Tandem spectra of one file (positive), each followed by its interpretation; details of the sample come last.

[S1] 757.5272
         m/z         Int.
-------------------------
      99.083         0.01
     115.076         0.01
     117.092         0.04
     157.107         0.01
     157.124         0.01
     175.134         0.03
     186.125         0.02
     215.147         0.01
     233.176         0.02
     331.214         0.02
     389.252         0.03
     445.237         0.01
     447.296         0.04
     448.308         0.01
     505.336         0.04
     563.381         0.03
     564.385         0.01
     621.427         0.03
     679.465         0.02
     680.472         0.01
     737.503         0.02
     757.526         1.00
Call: Best ion formula, uncertain: C42H75N2NaO6P+. Another ion of the same compound would help confirm this. Confidence 0.83. It comes off at 9.4 min.

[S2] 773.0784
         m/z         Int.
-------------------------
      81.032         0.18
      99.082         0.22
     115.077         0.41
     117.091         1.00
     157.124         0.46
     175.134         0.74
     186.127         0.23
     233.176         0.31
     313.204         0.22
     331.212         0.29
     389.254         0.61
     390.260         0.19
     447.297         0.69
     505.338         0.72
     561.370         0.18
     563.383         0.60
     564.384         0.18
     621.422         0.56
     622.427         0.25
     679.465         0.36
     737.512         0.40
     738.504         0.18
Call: Small ions: 117.091 C6H13O2+. It comes off at 9.7 min.

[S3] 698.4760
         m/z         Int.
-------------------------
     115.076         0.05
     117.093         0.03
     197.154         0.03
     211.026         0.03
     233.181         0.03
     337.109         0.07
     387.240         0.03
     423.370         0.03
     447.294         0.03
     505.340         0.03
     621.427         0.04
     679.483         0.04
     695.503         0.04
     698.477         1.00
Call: Best ion formula, uncertain: C38H69NO8P+. A better scan would help confirm this. It comes off at 9.2 min.

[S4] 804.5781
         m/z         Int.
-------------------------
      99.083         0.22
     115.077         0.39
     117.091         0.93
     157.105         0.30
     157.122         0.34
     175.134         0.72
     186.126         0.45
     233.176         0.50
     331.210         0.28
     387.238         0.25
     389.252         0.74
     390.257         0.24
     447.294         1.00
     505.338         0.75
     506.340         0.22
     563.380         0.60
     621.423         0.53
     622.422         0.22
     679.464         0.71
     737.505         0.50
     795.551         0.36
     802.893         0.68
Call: Small ions: 117.091 C6H13O2+. It comes off at 9.8 min.

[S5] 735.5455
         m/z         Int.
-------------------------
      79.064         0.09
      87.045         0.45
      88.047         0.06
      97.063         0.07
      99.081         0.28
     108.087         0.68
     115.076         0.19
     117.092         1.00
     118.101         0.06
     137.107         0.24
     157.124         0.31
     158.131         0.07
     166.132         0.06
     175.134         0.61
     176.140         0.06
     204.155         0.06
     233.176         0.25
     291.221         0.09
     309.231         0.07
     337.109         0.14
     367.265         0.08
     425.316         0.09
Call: Best ion formula, uncertain: C42H76N2O6P+. A better scan would help confirm this. It comes off at 9.5 min.

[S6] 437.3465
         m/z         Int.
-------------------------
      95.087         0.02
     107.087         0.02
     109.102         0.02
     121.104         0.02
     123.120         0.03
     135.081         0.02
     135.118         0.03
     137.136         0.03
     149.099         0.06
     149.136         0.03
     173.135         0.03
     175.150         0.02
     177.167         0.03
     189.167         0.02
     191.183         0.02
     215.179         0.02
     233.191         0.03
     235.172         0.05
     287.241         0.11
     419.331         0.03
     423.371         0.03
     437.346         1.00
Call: Unassigned. It comes off at 8.9 min.

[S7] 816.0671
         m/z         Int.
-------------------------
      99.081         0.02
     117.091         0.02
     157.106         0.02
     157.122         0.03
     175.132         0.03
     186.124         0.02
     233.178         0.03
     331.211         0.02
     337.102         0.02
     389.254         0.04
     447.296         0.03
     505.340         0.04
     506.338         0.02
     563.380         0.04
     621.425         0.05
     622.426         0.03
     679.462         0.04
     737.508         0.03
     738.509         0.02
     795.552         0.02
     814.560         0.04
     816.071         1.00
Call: Small ions: 117.091 C6H13O2+, 99.081 C6H11O+. It comes off at 9.8 min.

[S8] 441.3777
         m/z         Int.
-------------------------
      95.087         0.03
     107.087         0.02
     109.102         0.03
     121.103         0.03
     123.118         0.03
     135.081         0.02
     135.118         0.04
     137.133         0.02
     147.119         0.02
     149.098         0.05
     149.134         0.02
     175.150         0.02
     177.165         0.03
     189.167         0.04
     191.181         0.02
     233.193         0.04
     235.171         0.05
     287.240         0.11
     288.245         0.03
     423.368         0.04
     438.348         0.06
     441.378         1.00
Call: Precursor loses H2O to 423.368. Small ions: 137.133 C10H17+, 109.102 C8H13+. It comes off at 9.0 min.

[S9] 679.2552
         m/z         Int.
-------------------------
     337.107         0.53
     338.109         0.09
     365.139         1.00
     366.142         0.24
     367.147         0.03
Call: Ranked ion formulas (unconfirmed): C31H44NaO15+ 0.08. It comes off at 9.8 min.

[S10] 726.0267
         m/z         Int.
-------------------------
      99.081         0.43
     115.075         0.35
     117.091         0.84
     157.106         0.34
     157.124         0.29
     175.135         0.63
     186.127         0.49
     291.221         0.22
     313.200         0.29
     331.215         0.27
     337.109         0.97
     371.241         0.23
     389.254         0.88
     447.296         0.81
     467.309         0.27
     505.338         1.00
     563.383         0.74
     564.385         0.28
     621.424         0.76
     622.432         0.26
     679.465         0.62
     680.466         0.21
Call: Small ions: 117.091 C6H13O2+, 99.081 C6H11O+. It comes off at 9.3 min.

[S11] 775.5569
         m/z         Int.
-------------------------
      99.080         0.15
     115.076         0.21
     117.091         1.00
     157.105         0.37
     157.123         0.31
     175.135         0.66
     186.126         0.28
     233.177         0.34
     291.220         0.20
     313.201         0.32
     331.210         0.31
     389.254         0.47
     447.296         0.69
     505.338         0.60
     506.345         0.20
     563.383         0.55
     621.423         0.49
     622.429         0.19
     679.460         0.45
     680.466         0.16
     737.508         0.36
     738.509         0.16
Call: Small ions: 157.123 C9H17O2+, 117.091 C6H13O2+, 99.080 C6H11O+. It comes off at 9.6 min.

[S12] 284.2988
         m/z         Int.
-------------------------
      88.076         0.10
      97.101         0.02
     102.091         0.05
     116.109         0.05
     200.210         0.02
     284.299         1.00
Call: Likely inorganic or metal-containing ion. A better scan would help confirm this. Confidence 0.77. It comes off at 8.5 min.

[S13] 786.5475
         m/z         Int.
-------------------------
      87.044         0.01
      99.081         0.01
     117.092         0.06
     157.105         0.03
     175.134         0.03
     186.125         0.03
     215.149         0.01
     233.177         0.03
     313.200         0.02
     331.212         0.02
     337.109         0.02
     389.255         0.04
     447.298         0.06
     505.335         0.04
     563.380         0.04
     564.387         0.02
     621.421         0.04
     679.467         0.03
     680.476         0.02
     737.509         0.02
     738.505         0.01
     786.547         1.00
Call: Small ions: 117.092 C6H13O2+, 99.081 C6H11O+, 87.044 C4H7O2+. It comes off at 9.6 min.

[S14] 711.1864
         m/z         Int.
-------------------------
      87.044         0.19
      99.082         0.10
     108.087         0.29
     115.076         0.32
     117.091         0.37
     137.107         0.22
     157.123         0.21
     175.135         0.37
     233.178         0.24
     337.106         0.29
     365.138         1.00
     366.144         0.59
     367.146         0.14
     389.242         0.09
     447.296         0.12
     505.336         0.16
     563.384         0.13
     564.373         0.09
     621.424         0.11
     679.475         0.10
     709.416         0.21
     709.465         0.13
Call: Small ions: 137.107 C8H13N2+, 117.091 C6H13O2+, 87.044 C4H7O2+. Ranked ion formulas (unconfirmed): C30H35N2O18+ 0.09. It comes off at 9.4 min.

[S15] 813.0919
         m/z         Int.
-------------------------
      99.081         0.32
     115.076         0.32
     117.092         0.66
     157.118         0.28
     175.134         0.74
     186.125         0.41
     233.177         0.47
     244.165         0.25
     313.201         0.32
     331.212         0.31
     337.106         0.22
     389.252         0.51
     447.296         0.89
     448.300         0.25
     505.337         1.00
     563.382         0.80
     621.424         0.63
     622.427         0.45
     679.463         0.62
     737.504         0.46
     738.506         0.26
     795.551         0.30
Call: Small ions: 115.076 C6H11O2+. It comes off at 9.8 min.

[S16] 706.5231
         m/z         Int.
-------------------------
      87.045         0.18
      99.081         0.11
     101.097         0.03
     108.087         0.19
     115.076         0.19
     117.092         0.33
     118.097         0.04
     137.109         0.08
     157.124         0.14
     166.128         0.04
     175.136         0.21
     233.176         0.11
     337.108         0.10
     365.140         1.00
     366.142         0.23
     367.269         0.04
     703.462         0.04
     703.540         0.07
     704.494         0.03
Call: Small ions: 115.076 C6H11O2+, 99.081 C6H11O+, 87.045 C4H7O2+. It comes off at 9.3 min.

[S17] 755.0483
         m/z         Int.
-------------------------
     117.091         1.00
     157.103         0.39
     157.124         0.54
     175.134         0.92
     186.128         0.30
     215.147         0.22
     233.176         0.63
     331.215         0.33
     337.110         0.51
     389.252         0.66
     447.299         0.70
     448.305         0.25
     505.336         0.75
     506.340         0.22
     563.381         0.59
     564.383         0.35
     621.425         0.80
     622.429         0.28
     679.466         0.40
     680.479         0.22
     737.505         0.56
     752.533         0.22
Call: Small ions: 117.091 C6H13O2+. It comes off at 9.4 min.

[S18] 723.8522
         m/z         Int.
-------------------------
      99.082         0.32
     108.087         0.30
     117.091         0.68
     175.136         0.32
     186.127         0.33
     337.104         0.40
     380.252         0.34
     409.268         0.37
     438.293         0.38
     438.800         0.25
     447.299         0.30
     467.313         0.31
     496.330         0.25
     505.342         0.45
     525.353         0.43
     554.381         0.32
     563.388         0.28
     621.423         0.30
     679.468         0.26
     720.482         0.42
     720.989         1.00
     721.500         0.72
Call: Small ions: 117.091 C6H13O2+. It comes off at 9.5 min.

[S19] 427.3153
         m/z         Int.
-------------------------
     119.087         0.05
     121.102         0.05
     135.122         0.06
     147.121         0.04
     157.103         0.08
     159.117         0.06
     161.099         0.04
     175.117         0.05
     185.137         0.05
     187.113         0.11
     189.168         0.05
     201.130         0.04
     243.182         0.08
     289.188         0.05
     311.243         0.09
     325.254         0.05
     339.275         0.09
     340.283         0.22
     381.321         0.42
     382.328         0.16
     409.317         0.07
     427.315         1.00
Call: Small ions: 159.117 C12H15+, 121.102 C9H13+. It comes off at 8.1 min.

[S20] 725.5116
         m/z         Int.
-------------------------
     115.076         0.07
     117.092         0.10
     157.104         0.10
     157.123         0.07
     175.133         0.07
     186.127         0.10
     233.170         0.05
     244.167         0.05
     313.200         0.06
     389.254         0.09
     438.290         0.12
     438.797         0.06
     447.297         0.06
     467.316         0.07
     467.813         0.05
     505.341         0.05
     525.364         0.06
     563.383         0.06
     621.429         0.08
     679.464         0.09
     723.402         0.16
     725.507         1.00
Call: Small ions: 157.123 C9H17O2+, 115.076 C6H11O2+. It comes off at 9.4 min.

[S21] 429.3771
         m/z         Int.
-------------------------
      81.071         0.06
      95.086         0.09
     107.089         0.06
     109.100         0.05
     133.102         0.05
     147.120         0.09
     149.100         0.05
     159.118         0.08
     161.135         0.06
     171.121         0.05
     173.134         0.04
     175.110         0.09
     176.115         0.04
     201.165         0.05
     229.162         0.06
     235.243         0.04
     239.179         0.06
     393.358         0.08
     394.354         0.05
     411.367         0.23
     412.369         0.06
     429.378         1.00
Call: Precursor loses H2O to 411.367. Small ions: 109.100 C8H13+, 95.086 C7H11+, 81.071 C6H9+. It comes off at 9.4 min.

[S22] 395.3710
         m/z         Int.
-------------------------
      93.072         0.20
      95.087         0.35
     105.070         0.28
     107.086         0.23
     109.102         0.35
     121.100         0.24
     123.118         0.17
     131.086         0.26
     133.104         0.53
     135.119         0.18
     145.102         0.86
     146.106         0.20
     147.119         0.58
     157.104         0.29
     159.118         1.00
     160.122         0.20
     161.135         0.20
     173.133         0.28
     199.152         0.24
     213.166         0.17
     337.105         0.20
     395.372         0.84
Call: Small ions: 173.133 C13H17+, 131.086 C10H11+, 121.100 C9H13+, 107.086 C8H11+, 105.070 C8H9+. It comes off at 9.3 min.

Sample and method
Species: Homo sapiens
MS platform: maXis
Preparation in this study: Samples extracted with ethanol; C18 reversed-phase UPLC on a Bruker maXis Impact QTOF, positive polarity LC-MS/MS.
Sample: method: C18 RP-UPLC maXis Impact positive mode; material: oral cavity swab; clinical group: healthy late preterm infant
